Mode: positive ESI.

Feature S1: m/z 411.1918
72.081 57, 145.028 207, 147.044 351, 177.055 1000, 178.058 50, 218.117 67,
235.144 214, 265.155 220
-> [M+H]+ of C23H26N2O5, probably COc1cc(C=CC(=O)NCCCCNC(=O)C=Cc2ccc(O)cc2)ccc1O. Likely class: Cinnamic acids and derivatives. Elutes at 223 s.
Fragment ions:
265.155: C14H21N2O3+ (loss of C9H6O2)
235.144: C13H19N2O2+ (loss of C10H8O3)
218.117: C13H16NO2+ (loss of C10H11NO3)
177.055: C10H9O3+ feruloyl acylium
147.044: C9H7O2+ coumaroyl acylium
145.028: C9H5O2+
72.081: C4H10N+
Possible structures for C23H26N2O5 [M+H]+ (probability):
0.71 COc1cc(C=CC(=O)NCCCCNC(=O)C=Cc2ccc(O)cc2)ccc1O
0.04 Coumaroyl feruloylputrescine, COc1cc(C=CC(=O)N(CCCCN)C(=O)C=Cc2ccc(O)cc2)ccc1O
0.25 something else

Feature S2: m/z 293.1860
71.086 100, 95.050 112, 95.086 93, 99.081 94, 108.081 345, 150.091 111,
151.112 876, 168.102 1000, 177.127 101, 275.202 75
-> Composition C16H25N2O3+; not identified further. A better scan would help confirm this. Elutes at 238 s.
Fragment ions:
177.127: C12H17O+ (loss of C4H8N2O2)
168.102: C9H14NO2+ (loss of C7H11NO)
151.112: C10H15O+ (loss of C6H10N2O2)
150.091: C9H12NO+ (loss of C7H13NO2)
108.081: C7H10N+ (loss of C9H15NO3)
99.081: C6H11O+ (loss of C10H14N2O2)
95.086: C7H11+ (loss of C9H14N2O3)
95.050: C6H7O+ (loss of C10H18N2O2)
71.086: C5H11+

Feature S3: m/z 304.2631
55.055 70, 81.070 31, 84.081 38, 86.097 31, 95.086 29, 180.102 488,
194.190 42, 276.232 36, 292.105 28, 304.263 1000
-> Tentative composition C20H34NO+. A better scan would help confirm this. Elutes at 229 s.

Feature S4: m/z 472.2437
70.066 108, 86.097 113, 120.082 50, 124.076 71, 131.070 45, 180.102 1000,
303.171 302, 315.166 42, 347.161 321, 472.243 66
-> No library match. Candidate ion formulas, none certain: C25H34N3O6+, score 0.55. Top candidate: [M+H]+ of C25H33N3O6. Under C25H34N3O6+: assigned ions: 347.161 C18H23N2O5+, 303.171 C17H23N2O3+, 180.102 C10H14NO2+, 131.070 C6H11O3+, 124.076 C7H10NO+, 120.082 C8H10N+, 86.097 C5H12N+, 70.066 C4H8N+. Elutes at 226 s.

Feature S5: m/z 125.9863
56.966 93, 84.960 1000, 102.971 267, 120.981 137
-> Reads as calcium adduct ion (CaC3H4NO2+). Elutes at 236 s.

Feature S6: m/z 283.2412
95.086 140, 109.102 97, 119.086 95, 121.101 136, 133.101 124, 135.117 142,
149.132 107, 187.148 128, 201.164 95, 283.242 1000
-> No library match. No confident formula. By mass alone: 149.132 C11H17+, 135.117 C10H15+, 133.101 C10H13+, 121.101 C9H13+, 119.086 C9H11+, 109.102 C8H13+, 95.086 C7H11+. Elutes at 232 s.

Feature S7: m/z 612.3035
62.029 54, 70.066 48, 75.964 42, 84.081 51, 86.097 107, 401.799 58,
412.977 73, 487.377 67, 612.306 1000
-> Tentative composition C34H43N3NaO6+. Another ion of the same compound would help confirm this. Elutes at 233 s.

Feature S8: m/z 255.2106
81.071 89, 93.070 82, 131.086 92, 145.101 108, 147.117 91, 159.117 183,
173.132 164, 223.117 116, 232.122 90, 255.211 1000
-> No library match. No confident formula. By mass alone: 173.132 C13H17+, 159.117 C12H15+, 147.117 C11H15+, 145.101 C11H13+, 131.086 C10H11+, 93.070 C7H9+, 81.071 C6H9+. Elutes at 235 s.

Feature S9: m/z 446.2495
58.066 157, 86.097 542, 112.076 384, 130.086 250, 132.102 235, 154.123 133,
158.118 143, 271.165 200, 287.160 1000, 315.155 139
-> C20H36N3O8+; most likely C20H35N3O8 as [M+H]+. No structure assigned. Elutes at 226 s.
Fragment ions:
315.155: C14H23N2O6+ (loss of C6H13NO2)
287.160: C13H23N2O5+ (loss of C7H13NO3)
271.165: C13H23N2O4+ (loss of C7H13NO4)
158.118: C8H16NO2+
154.123: C9H16NO+
132.102: C6H14NO2+
130.086: C6H12NO2+
112.076: C6H10NO+
86.097: C5H12N+
58.066: C3H8N+

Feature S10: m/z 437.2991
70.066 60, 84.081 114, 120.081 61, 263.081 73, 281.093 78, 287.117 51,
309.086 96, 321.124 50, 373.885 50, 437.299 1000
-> Tentative composition C22H42N2NaO5+. Another ion of the same compound would help confirm this. Elutes at 226 s.

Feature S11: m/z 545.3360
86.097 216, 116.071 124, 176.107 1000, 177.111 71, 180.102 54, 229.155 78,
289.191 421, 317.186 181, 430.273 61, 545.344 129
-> C29H45N4O6+; most likely C29H44N4O6 as [M+H]+. No structure assigned. Elutes at 227 s.
Fragment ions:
317.186: C18H25N2O3+
289.191: C17H25N2O2+
229.155: C11H21N2O3+
180.102: C10H14NO2+
176.107: C11H14NO+
116.071: C5H10NO2+
86.097: C5H12N+

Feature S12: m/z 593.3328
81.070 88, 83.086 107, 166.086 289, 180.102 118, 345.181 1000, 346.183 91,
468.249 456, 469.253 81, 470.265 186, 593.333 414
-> [M+H]+ of C33H44N4O6; best candidate, uncertain: Urobilinogen, CCC1=C(C)C(Cc2[nH]c(Cc3[nH]c(CC4NC(=O)C(C)=C4CC)c(C)c3CCC(=O)O)c(CCC(=O)O)c2C)NC1=O. Likely class: Tetrapyrroles and derivatives. Elutes at 228 s.
Fragment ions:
593.333: C33H45N4O6+ precursor
470.265: C26H36N3O5+ (loss of C7H9NO)
468.249: C26H34N3O5+ (loss of C7H11NO)
345.181: C19H25N2O4+
180.102: C10H14NO2+
166.086: C9H12NO2+
83.086: C6H11+
81.070: C6H9+
Possible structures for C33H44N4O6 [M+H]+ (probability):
0.54 Urobilinogen, CCC1=C(C)C(Cc2[nH]c(Cc3[nH]c(CC4NC(=O)C(C)=C4CC)c(C)c3CCC(=O)O)c(CCC(=O)O)c2C)NC1=O
0.46 something else

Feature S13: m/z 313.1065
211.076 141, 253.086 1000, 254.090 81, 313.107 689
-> Tentative composition C18H17O5+. Elutes at 234 s.
Fragment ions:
313.107: C18H17O5+ precursor
253.086: C16H13O3+ (loss of C2H4O2)
211.076: C14H11O2+ (loss of C4H6O3)
Possible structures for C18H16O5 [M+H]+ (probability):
0.26 Combretastatin D-1, O=C1CCc2ccc(O)c(c2)Oc2ccc(cc2)C2OC2CO1
0.04 O=C1CCc2ccc(O)c(c2)Oc2cccc(c2)C2OC2CO1
0.70 something else

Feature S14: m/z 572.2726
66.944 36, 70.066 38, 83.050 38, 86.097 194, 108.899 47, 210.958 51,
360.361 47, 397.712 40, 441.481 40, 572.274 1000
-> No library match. No confident formula. By mass alone: 86.097 C5H12N+, 83.050 C5H7O+, 70.066 C4H8N+. Possible markers: 86.097 (leucine or isoleucine immonium), 70.066 (proline immonium). Elutes at 234 s.

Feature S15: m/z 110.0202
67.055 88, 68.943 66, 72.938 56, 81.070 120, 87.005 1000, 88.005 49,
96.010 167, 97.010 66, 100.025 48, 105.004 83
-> Reads as magnesium adduct ion (MgC2H4N3O+). A better scan would help confirm this. Elutes at 241 s.

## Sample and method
Species: Rattus norvegicus
Acquired on: Q Exactive
Study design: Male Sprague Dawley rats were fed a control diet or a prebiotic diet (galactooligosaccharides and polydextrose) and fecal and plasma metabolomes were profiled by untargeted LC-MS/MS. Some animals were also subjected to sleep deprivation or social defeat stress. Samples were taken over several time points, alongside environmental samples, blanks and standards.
Time: time point 1
Latitude and longitude as deposited: 42.06 N, 87.67 W
Strain: Sprague Dawley
Material: feces
Method: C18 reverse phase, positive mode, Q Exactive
Extract: methanol-water methanol-water (1:1)
Treatment: prebiotic diet (GOS and polydextrose)
Data set: ONR Primary - Stool and Plasma
